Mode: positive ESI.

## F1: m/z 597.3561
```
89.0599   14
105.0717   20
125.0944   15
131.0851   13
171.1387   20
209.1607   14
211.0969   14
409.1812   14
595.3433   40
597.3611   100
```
By mass alone: 89.0599 C4H9O2+. Commonly read as 89.0599 (polyethylene glycol unit), though other structures fit. It comes off at 295 s.

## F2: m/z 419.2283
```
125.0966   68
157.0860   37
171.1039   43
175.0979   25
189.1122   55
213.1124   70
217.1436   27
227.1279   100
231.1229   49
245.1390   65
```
Best ion formula, uncertain: C20H35O9+. It comes off at 247 s.

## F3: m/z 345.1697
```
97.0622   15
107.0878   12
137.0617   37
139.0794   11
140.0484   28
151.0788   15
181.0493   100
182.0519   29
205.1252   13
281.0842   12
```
Ion C20H25O5+, likely [M+H]+ of C20H24O5; structure open. Much of the strong signal is not assigned to this ion. It comes off at 174 s.

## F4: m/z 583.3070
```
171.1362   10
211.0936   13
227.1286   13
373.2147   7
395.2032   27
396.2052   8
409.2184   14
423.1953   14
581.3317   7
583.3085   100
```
Best ion formula, uncertain: C28H48NaO11+. This scan alone may not settle the call. It comes off at 298 s.

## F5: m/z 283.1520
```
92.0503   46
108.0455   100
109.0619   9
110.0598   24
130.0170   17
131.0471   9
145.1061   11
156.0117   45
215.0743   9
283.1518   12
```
Best ion formula, uncertain: C15H23O5+. The call may need more than this one scan. Much of the strong signal is not assigned to this ion. It comes off at 157 s.

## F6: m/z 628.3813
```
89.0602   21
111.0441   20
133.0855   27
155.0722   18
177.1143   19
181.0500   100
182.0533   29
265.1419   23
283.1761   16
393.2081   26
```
By mass alone: 89.0602 C4H9O2+. Commonly read as 89.0602 (polyethylene glycol unit), though other structures fit. It comes off at 201 s.

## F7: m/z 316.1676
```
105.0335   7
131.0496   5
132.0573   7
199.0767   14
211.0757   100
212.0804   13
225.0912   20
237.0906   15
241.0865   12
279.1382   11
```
Likely metal adduct ion. Confidence 0.55. It comes off at 165 s.

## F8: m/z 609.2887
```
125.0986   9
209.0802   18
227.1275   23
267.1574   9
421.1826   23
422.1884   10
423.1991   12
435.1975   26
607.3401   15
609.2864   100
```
Unassigned. It comes off at 295 s.

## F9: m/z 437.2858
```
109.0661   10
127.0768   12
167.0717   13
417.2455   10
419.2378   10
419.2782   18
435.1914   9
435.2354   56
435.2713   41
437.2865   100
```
Precursor loses H2O to 419.2782. By mass alone: 127.0768 C7H11O2+, 109.0661 C7H9O+. It comes off at 233 s.

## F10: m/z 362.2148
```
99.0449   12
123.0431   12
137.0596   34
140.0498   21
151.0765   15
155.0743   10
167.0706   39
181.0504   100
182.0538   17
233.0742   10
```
By mass alone: 99.0449 C5H7O2+. It comes off at 171 s.

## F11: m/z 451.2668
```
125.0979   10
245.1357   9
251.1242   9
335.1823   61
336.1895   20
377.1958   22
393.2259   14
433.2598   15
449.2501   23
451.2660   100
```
Best ion formula, uncertain: C23H40NaO7+. Confidence 0.54. It comes off at 241 s.

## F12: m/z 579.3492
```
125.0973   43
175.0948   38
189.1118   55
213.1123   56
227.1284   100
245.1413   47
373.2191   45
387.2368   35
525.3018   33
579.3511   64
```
By mass alone: 125.0973 C8H13O+. It comes off at 296 s.

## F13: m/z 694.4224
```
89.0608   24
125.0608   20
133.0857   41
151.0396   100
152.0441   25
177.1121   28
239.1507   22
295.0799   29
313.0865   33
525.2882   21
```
By mass alone: 125.0608 C7H9O2+, 89.0608 C4H9O2+. Commonly read as 89.0608 (polyethylene glycol unit), though other structures fit. It comes off at 210 s.

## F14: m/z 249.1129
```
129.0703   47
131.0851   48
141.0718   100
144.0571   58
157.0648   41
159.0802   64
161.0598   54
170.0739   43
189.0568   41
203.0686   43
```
Ion formula C14H17O4+; adduct and structure open. Confidence 1.00. It comes off at 164 s.

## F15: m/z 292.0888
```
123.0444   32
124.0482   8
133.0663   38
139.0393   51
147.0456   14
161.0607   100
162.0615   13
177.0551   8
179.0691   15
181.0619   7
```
[M+H]+ of C15H14O6; a weak lead is epicatechin, Oc1cc(O)c2c(c1)OC(c1ccc(O)c(O)c1)C(O)C2 or something close to it. What was isolated is the M+1 isotope of that ion. Confidence 0.58. It comes off at 114 s.

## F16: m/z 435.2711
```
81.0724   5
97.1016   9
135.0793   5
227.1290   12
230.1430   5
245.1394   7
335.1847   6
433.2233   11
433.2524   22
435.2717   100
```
By mass alone: 97.1016 C7H13+. It comes off at 273 s.

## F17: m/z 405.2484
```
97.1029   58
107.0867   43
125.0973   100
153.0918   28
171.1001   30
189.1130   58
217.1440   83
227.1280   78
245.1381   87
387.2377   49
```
Best ion formula, uncertain: C20H37O8+. It comes off at 250 s.

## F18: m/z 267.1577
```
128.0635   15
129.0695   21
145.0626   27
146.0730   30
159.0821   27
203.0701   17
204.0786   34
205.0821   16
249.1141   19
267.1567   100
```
Unassigned. It comes off at 171 s.

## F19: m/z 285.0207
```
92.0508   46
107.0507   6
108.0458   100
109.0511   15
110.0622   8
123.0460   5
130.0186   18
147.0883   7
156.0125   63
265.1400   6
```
[M+H]+ of C10H9ClN4O2S, probably Sulfachloropyridazine, Nc1ccc(S(=O)(=O)Nc2ccc(Cl)nn2)cc1. Confidence 0.85. It comes off at 159 s.
Candidates for C10H9ClN4O2S [M+H]+, with the chance of each: Sulfachloropyridazine, Nc1ccc(S(=O)(=O)Nc2ccc(Cl)nn2)cc1, p=85%; Sulfaclozine, Nc1ccc(S(=O)(=O)Nc2cncc(Cl)n2)cc1, p=5%; other, p=10%

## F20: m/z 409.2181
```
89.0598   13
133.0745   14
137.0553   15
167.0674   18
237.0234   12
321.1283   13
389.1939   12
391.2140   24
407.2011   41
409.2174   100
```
By mass alone: 89.0598 C4H9O2+. Commonly read as 89.0598 (polyethylene glycol unit), though other structures fit. It comes off at 188 s.

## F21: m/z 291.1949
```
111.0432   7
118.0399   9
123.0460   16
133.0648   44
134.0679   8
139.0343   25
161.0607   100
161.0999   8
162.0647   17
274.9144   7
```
Best ion formula, uncertain: C18H27O3+. The call may need more than this one scan. Confidence 0.56. It comes off at 102 s.

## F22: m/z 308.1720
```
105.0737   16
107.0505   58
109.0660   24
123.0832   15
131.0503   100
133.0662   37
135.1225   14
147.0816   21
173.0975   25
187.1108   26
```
By mass alone: 107.0505 C7H7O+. It comes off at 217 s.

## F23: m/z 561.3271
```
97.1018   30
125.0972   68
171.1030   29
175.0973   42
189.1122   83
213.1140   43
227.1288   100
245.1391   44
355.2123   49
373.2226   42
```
Best ion formula, uncertain: C28H49O11+. It comes off at 298 s.

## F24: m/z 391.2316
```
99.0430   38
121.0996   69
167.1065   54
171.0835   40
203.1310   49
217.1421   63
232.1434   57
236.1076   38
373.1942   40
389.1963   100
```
Best ion formula, uncertain: C20H33F2O5+. This scan alone may not settle the call. It comes off at 238 s.

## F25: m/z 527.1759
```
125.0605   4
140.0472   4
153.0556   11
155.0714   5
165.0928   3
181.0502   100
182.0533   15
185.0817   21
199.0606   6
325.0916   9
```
[M+H]+ of C24H30O13; a weak lead is COc1cc(C(=O)OCC2OC(Oc3cc(OC)c(OC)c(OC)c3)C(O)C(O)C2O)cc(OC)c1O or something close to it. Confidence 0.53. It comes off at 198 s.
Candidates for C24H30O13 [M+H]+, with the chance of each: COc1cc(C(=O)OCC2OC(Oc3cc(OC)c(OC)c(OC)c3)C(O)C(O)C2O)cc(OC)c1O, p=12%; COc1cc(OC)c(OC2OC(COC(=O)c3cc(OC)c(O)c(OC)c3)C(O)C(O)C2O)c(OC)c1 (in silico), p=4%; other, p=84%

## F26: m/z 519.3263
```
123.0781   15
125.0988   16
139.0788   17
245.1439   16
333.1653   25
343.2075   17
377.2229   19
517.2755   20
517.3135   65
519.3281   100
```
Unknown. It comes off at 291 s.

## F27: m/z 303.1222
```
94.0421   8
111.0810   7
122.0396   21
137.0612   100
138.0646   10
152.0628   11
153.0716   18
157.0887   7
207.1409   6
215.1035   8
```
Ion C17H19O5+, likely [M+H]+ of C17H18O5; structure open. Confidence 0.81. It comes off at 130 s.

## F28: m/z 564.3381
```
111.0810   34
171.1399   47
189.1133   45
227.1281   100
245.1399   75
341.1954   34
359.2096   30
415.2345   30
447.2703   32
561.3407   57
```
No confident match or formula. It comes off at 287 s.

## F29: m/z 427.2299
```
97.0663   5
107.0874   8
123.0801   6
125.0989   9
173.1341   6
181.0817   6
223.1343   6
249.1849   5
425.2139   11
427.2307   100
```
Best ion formula, uncertain: C20H36NaO8+. Another ion of the same compound would help confirm this. Confidence 0.72. It comes off at 250 s.

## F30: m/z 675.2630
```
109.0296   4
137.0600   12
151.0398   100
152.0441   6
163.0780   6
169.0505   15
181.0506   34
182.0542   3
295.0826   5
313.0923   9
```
[M+H]+ of C34H42O14; a weak lead is COc1cc(CC(CO)C(CO)Cc2ccc(OC3OC(COC(=O)c4ccc(O)c(OC)c4)C(O)C(O)C3O)c(OC)c2)ccc1O or something close to it. Confidence 0.52. It comes off at 212 s.
Candidates for C34H42O14 [M+H]+, with the chance of each: COc1cc(CC(CO)C(CO)Cc2ccc(OC3OC(COC(=O)c4ccc(O)c(OC)c4)C(O)C(O)C3O)c(OC)c2)ccc1O, p=41%; other, p=59%

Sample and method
Source: Homo sapiens
Mass spectrometer: maXis
Preparation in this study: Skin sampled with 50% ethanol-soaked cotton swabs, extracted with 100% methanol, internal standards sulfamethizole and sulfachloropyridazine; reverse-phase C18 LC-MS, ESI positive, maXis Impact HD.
Sample: time: lab visit; method: reverse phase C18, ESI positive, maXis Impact HD; clinical group: transplant recipients, chronic illness; extract: methanol 100%; treatment: immunosuppressant therapy after organ transplant; side: Left; material: face skin swab
Dataset: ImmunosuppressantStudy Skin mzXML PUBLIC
